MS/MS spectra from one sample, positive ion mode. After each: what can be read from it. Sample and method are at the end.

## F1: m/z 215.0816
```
(215.0846, 11%)
(213.1172, 10%)
(197.0791, 5%)
(170.0783, 17%)
(169.0759, 100%) "C11H9N2+"
(149.0785, 5%)
(147.0618, 4%)
(144.0830, 5%)
(142.0695, 5%)
(111.0834, 4%)
```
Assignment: Ion formula probably C12H11N2O2+. This spectrum alone may not be enough to confirm it. Observed at 8.3 min.
Possible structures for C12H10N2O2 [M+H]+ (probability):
- 4,9-dihydro-3H-pyrido[3,4-b]indole-3-carboxylic acid, O=C(O)C1Cc2c([nH]c3ccccc23)C=N1 (0.11)
- 1H-perimidin-2-ylmethanediol, OC(O)C1=Nc2cccc3cccc(c23)N1 (0.03)
- not listed (0.86)

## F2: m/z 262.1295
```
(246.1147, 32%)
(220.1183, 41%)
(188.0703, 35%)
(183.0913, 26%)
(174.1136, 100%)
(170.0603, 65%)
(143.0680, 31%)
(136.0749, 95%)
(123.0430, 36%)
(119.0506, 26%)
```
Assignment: Neutral losses: C2H2O to 220.1183. Observed at 8.7 min.

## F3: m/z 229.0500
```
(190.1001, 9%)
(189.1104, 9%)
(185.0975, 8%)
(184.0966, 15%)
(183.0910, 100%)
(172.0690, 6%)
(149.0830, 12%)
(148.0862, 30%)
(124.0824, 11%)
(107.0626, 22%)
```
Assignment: Neutral losses: HPO3 to 149.0830. Observed at 9.4 min.

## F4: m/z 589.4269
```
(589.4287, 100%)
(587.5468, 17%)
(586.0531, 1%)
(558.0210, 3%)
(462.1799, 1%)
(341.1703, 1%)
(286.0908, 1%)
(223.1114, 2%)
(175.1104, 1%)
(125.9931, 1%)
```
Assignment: Ion formula probably C30H62NaO9+. This ion alone may not settle the call. Observed at 9.8 min.

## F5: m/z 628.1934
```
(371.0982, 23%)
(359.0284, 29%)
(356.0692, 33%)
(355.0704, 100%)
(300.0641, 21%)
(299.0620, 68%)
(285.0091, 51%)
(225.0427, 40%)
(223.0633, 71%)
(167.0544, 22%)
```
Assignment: Reads as siloxane background ion. Observed at 10.1 min.

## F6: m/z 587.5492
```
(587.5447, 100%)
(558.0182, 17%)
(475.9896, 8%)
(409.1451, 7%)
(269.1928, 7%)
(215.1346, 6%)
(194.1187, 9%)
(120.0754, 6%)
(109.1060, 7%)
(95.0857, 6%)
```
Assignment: Ion formula probably C36H72N2NaO2+. This ion alone may not settle the call. Observed at 10.5 min.

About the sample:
Source: Cutibacterium acnes
Acquired on: maXis
Extract: methanol-water (4:1)
Treatment: monoculture
Material: culture supernatant
Medium: BHI broth, anaerobic
Time: day 11
Strain: KPA171202
Data set: C.acnes and S.aureus BHI coculture
Accession: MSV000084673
